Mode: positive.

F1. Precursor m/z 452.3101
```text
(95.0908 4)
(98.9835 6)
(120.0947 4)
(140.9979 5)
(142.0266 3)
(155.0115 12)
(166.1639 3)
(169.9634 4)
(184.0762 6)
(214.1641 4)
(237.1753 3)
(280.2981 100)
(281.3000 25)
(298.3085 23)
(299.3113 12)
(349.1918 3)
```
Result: Ion formula C22H47NO6P+; adduct and structure open. A better scan would help confirm this. Eluted at 419 s.

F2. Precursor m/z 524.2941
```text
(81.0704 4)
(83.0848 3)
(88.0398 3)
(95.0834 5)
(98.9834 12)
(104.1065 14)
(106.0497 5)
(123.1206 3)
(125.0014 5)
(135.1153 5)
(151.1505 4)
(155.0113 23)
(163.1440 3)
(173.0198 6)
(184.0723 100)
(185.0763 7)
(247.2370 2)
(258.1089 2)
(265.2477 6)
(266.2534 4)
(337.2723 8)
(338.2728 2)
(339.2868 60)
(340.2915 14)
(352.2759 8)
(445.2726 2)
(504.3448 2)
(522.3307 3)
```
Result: Probably LPS 18:1, C24H46NO9P, as [M+H]+. A better scan would help confirm this. Eluted at 421 s.
Assigned peaks: 184.0723 = C9H12O4+• | 155.0113 = C3H8O5P+ | 106.0497 = C3H8NO3+ | 104.1065 = C5H14NO+ | 98.9834 = H4O4P+ | 81.0704 = C6H9+

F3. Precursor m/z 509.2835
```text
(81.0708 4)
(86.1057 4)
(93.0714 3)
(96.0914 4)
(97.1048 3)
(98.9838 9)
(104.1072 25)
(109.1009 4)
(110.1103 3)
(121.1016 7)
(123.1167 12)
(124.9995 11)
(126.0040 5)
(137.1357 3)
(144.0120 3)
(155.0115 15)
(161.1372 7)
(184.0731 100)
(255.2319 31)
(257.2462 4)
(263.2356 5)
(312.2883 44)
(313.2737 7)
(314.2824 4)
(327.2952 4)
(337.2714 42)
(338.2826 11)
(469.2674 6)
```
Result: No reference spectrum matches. Formula: undetermined. By mass alone: 123.1167 C9H15+, 121.1016 C9H13+, 104.1072 C5H14NO+. Often a marker: 104.1072 (choline); isomers are possible. Eluted at 423 s.

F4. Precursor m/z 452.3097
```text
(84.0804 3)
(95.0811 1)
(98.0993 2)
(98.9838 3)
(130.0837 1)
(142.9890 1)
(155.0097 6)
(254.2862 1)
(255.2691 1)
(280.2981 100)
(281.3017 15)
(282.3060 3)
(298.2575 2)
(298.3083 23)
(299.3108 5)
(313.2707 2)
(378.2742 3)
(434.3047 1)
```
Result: Ion formula C22H47NO6P+; adduct and structure open. A better scan would help confirm this. Eluted at 424 s.

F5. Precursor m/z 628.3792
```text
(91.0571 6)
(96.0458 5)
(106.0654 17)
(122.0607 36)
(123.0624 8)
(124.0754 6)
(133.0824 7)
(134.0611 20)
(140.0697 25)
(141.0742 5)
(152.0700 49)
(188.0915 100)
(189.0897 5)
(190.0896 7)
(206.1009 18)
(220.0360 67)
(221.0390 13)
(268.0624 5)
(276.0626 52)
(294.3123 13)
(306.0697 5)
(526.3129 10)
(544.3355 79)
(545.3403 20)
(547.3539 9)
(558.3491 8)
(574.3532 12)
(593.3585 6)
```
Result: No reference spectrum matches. Formula: undetermined. Precursor loses 3 H2O to 574.3532. By mass alone: 122.0607 C7H8NO+, 106.0654 C7H8N+. Eluted at 425 s.

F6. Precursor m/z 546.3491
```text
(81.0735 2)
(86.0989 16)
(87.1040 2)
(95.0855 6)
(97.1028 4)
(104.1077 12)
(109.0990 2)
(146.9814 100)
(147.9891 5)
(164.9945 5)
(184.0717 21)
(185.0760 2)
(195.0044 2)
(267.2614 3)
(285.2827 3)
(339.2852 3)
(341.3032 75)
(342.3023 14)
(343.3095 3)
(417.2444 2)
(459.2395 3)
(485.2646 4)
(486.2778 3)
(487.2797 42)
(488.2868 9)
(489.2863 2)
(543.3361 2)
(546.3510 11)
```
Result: Probably LPC 18:0, C26H54NO7P, as [M+Na]+. Eluted at 428 s.
Assigned peaks: 546.3510 = C26H54NNaO7P+ (precursor) | 487.2797 = C23H45NaO7P+ (loss of C3H9N) | 146.9814 = C2H5NaO4P+ | 104.1077 = C5H14NO+ | 95.0855 = C7H11+

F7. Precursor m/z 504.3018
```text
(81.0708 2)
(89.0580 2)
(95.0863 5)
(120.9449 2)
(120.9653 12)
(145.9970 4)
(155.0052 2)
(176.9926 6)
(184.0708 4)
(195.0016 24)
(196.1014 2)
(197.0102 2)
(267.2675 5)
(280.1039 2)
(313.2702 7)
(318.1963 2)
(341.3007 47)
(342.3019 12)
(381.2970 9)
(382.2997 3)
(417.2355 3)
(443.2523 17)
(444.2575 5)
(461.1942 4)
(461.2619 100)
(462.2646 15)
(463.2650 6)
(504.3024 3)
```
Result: Ion formula C23H48NNaO7P+; adduct and structure open. A better scan would help confirm this. Eluted at 429 s.

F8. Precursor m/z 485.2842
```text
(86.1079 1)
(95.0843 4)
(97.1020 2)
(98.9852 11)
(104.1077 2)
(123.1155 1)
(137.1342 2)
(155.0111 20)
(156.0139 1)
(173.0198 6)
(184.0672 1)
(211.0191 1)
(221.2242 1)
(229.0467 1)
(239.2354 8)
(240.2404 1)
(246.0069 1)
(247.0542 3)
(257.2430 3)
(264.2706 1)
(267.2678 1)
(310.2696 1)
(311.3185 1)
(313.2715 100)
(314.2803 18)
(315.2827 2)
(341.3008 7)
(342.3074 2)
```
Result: Ion formula C22H46O9P+; adduct and structure open. A better scan would help confirm this. Eluted at 440 s.

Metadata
Species: Mus musculus
Mass spectrometer: maXis 4G
Preparation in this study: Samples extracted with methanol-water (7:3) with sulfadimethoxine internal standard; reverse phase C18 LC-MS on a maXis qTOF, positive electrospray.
Material: stomach
Extract: methanol-water (7:3)
Treatment: vehicle
Title: Bile acids gavage experiment
